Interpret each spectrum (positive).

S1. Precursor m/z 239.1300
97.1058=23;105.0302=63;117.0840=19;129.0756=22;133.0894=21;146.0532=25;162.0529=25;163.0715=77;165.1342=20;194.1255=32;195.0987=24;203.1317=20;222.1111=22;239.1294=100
The ion is C13H19O4+. A better scan would help confirm this. Some main peaks are unassigned, so the spectrum may be mixed. tR 134 s.

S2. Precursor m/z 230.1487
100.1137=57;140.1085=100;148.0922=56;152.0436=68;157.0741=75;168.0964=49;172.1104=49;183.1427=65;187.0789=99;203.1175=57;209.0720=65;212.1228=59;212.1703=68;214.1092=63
Small ions: 100.1137 C6H14N+. tR 129 s.

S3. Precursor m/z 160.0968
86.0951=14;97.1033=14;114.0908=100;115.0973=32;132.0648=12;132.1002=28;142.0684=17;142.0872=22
Losses from the precursor: H2O to 142.0872, C2H4 to 132.0648, CH2O2 to 114.0908. Small ions: 132.0648 C5H10NO3+, 86.0951 C5H12N+. tR 135 s.

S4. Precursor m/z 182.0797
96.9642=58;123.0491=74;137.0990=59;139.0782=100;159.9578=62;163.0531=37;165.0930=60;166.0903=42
Tentative composition C7H13NNaO3+. This ion alone may not settle the call. tR 130 s.

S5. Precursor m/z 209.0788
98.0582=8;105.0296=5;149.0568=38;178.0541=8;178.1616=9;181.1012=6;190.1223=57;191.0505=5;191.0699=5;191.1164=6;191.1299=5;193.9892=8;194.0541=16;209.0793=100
Tentative composition C11H13O4+. A better scan would help confirm this. tR 135 s.

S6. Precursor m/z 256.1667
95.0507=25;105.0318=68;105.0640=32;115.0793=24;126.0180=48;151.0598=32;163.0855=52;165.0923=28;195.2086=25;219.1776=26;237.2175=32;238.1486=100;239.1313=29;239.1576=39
Small ions: 95.0507 C6H7O+. tR 129 s.

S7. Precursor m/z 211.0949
93.0697=10 C7H9+;97.0264=4;105.0349=20 C7H5O+ benzoyl;116.0641=5;123.0445=6 C7H7O2+ loss of C4H8O2;148.9522=4;149.0606=100 C9H9O2+ loss of C2H6O2;150.0657=10;151.0381=6 C8H7O3+ loss of C3H8O;151.1127=5;169.0989=4;169.1290=8;194.1071=5;211.0915=25
Likely 2-(2-Hydroxyethoxy)ethyl benzoate, O=C(OCCOCCO)c1ccccc1 (C11H14O4, [M+H]+). Likely class: Benzene and substituted derivatives. tR 130 s.
Candidates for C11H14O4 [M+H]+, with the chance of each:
  72% 2-(2-Hydroxyethoxy)ethyl benzoate, O=C(OCCOCCO)c1ccccc1
  28% other

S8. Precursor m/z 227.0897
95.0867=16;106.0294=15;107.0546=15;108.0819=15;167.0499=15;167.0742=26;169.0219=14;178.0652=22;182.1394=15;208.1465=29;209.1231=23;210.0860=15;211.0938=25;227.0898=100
Tentative composition C11H15O5+. A better scan would help confirm this. Some main peaks are unassigned, so the spectrum may be mixed. tR 134 s.

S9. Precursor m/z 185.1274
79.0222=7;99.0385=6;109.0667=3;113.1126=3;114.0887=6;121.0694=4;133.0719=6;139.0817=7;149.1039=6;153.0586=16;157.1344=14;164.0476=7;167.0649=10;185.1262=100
Losses from the precursor: CO to 157.1344. tR 132 s.

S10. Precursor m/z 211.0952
105.0322=38 C7H5O+ benzoyl;105.0513=8;106.0344=12;111.1178=11 C8H15+ loss of C3O4;149.0233=12 C8H5O3+ loss of C3H10O;149.0589=100 C9H9O2+ loss of C2H6O2;150.0590=15;151.0737=6 C9H11O2+ loss of C2H4O2;152.1170=10;160.9691=5;167.0294=5;193.0889=11;195.0739=6;211.0927=26
Likely 2-(2-Hydroxyethoxy)ethyl benzoate, O=C(OCCOCCO)c1ccccc1 (C11H14O4, [M+H]+). tR 128 s.
Candidates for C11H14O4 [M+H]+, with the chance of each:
  73% 2-(2-Hydroxyethoxy)ethyl benzoate, O=C(OCCOCCO)c1ccccc1
  27% other

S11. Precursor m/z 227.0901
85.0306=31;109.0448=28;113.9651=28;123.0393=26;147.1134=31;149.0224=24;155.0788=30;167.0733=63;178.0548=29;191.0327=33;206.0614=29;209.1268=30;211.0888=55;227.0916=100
The ion is C11H15O5+. A better scan would help confirm this. Some main peaks are unassigned, so the spectrum may be mixed. tR 135 s.

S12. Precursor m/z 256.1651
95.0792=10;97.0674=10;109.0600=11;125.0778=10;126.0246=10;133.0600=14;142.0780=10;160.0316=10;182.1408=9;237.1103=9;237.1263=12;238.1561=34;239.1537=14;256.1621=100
Losses from the precursor: H2O to 238.1561. tR 130 s.

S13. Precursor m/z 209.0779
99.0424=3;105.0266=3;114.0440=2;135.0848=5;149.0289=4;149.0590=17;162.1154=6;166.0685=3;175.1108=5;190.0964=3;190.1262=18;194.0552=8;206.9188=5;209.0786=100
The ion is C11H13O4+. A better scan would help confirm this. tR 132 s.

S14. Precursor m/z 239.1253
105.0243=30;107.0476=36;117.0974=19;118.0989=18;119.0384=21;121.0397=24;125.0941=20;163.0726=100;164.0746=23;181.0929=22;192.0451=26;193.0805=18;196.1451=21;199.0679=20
The ion is C13H19O4+. A better scan would help confirm this. Some main peaks are unassigned, so the spectrum may be mixed. tR 131 s.

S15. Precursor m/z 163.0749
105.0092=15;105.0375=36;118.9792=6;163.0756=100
The ion is C10H11O2+. A better scan would help confirm this. tR 131 s.

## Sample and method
Organism or sample type: Homo sapiens
Instrument: maXis
Study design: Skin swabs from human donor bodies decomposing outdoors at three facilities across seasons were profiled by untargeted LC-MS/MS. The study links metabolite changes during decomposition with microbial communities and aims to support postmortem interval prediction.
Clinical group: deceased
Extract: 80% methanol
Treatment: decomposition of donor body outdoors
Method: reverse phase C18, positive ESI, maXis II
Material: skin swab
Title: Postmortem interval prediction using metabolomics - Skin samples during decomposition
